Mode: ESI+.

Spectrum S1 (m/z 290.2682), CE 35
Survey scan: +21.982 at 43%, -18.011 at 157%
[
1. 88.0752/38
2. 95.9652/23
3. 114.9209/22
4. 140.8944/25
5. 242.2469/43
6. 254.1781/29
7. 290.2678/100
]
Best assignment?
Ion formula probably C16H36NO3+. May be an in-source fragment. Observed at 163 s.

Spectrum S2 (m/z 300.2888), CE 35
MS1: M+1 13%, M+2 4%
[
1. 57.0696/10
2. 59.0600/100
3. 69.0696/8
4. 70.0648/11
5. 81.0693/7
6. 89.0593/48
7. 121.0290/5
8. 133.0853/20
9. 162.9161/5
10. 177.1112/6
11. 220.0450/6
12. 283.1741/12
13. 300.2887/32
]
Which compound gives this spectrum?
Ion formula C18H38NO2+; adduct and structure open. A better scan would help confirm this. Much of the strong signal is not assigned to this ion. Observed at 162 s.

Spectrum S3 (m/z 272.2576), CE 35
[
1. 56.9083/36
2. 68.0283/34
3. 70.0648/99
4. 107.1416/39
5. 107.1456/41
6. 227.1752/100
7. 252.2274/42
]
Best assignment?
Ion formula probably C16H34NO2+. Much of the strong signal is not assigned to this ion. Observed at 168 s.

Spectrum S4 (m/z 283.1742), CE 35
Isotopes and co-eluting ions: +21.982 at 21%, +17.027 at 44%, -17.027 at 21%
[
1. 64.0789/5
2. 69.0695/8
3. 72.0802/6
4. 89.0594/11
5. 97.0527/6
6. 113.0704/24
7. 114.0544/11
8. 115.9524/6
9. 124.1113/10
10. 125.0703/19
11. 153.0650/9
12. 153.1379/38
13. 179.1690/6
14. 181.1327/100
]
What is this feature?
Ion formula probably C12H27O7+. This spectrum alone may not be enough to confirm it. Much of the strong signal is not assigned to this ion. Observed at 154 s.

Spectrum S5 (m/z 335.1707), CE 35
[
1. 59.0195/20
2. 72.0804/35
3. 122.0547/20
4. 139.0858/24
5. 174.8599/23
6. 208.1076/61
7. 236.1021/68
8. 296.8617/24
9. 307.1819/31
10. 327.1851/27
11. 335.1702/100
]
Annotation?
Ion formula probably C16H23N4O4+. A better scan would help confirm this. Confidence 0.69. Observed at 160 s.
Peak assignments: m/z 335.1702 C16H23N4O4+ (precursor); m/z 236.1021 C11H14N3O3+ loss of C5H9NO; m/z 208.1076 C10H14N3O2+; m/z 139.0858 C7H11N2O+; m/z 72.0804 C4H10N+

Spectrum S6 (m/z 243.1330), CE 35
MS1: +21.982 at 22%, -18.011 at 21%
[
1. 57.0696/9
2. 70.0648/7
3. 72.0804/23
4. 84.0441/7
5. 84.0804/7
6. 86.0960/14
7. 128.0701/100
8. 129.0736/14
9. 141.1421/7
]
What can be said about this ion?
Ion C11H19N2O4+, likely [M+H]+ of C11H18N2O4; structure open. Class: Carboxylic acids and derivatives. Confidence 0.86. Observed at 158 s.
Peak assignments: m/z 128.0701 C6H10NO2+; m/z 86.0960 C5H12N+; m/z 84.0804 C5H10N+; m/z 84.0441 C4H6NO+; m/z 72.0804 C4H10N+; m/z 70.0648 C4H8N+; m/z 57.0696 C4H9+

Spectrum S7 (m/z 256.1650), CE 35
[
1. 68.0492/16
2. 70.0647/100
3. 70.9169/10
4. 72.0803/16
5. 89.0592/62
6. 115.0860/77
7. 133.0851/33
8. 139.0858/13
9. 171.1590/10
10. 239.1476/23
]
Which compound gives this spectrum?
Ion C12H22N3O3+, likely [M+H]+ of C12H21N3O3; structure open. Class: Carboxylic acids and derivatives. A better scan would help confirm this. Confidence 0.90. The spectrum may be mixed. Observed at 161 s.
Peak assignments: m/z 139.0858 C7H11N2O+; m/z 115.0860 C5H11N2O+; m/z 72.0803 C4H10N+; m/z 70.0647 C4H8N+; m/z 68.0492 C4H6N+

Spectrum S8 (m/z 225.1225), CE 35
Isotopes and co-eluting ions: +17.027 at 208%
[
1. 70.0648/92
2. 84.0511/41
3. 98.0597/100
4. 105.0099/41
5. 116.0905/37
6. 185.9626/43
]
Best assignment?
Ion formula probably C11H17N2O3+. Confidence 0.85. Observed at 169 s.
Peak assignments: m/z 98.0597 C5H8NO+; m/z 70.0648 C4H8N+

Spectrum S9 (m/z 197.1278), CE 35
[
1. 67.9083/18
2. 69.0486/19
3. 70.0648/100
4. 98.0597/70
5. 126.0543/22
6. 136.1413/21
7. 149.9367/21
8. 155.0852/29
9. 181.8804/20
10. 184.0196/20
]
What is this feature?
Ion formula probably C10H17N2O2+. Confidence 0.85. Observed at 166 s.
Peak assignments: m/z 126.0543 C6H8NO2+ loss of C4H9N; m/z 98.0597 C5H8NO+ loss of C5H9NO; m/z 70.0648 C4H8N+

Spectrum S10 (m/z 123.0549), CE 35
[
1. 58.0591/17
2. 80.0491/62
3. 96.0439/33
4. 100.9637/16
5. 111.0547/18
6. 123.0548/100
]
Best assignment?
[M+H]+ of C6H6N2O; a weak lead is Isonicotinamide, NC(=O)c1ccncc1 or something close to it. Confidence 0.53. Observed at 168 s.
Peak assignments: m/z 123.0548 C6H7N2O+ (precursor); m/z 96.0439 C5H6NO+ loss of HCN; m/z 80.0491 C5H6N+ loss of HNCO
Structure candidates for C6H6N2O [M+H]+, most likely first: Nicotinamide, NC(=O)c1cccnc1: 0.30; Isonicotinamide, NC(=O)c1ccncc1: 0.30; something else: 0.40

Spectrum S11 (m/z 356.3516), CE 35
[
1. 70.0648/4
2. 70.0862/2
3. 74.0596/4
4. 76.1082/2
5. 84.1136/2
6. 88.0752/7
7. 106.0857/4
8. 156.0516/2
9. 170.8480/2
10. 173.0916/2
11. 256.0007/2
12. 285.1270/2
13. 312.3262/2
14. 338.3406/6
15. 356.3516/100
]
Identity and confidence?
Ion formula C22H46NO2+; adduct and structure open. A better scan would help confirm this. Confidence 0.90. Observed at 159 s.
Peak assignments: m/z 356.3516 C22H46NO2+ (precursor); m/z 338.3406 C22H44NO+ loss of H2O; m/z 106.0857 C4H12NO2+; m/z 88.0752 C4H10NO+; m/z 74.0596 C3H8NO+; m/z 70.0648 C4H8N+

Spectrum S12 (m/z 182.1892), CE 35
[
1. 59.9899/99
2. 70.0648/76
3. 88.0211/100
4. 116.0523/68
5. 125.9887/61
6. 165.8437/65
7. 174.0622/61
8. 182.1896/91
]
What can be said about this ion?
Ion formula probably C12H24N+. A better scan would help confirm this. Much of the strong signal is not assigned to this ion. Observed at 167 s.

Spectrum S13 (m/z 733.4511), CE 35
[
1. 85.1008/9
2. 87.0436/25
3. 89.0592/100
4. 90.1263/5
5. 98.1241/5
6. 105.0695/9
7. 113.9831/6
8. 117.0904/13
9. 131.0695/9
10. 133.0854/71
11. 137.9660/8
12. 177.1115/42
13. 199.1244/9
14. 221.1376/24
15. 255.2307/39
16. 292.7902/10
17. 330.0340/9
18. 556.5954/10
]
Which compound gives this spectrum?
No confident formula. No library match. The spectrum may be mixed. Observed at 152 s.

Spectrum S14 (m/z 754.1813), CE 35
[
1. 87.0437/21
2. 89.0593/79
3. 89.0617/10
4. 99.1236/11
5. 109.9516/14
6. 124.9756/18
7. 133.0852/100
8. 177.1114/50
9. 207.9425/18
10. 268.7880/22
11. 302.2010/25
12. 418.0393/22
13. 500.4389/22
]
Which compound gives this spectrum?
No confident formula. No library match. Observed at 151 s.

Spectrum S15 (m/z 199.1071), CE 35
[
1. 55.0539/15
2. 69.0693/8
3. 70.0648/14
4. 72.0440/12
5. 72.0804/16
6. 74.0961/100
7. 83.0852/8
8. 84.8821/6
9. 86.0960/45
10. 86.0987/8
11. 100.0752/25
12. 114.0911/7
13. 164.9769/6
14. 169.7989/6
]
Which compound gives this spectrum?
Ion C9H15N2O3+, likely [M+H]+ of C9H14N2O3; structure open. Confidence 0.74. The spectrum may be mixed. Observed at 170 s.
Peak assignments: m/z 114.0911 C6H12NO+ loss of C3H3NO2; m/z 100.0752 C5H10NO+ loss of C4H5NO2; m/z 86.0960 C5H12N+; m/z 83.0852 C6H11+; m/z 74.0961 C4H12N+; m/z 72.0804 C4H10N+; m/z 72.0440 C3H6NO+; m/z 70.0648 C4H8N+; m/z 69.0693 C5H9+; m/z 55.0539 C4H7+

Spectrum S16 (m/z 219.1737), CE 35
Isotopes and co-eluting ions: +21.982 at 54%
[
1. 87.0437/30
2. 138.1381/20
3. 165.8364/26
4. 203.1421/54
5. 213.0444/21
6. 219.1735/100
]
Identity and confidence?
Ion formula C15H23O+; adduct and structure open. May be an in-source fragment. Observed at 161 s.

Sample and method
Sample origin: Homo sapiens
MS platform: Obitrap ID-X Tribrid
Sample: decomposition stage: Skeletonised; material: tibial bone; method: HILIC, positive ESI, metabolomics; clinical group: deceased body donor; time: 790 days post-mortem
Project: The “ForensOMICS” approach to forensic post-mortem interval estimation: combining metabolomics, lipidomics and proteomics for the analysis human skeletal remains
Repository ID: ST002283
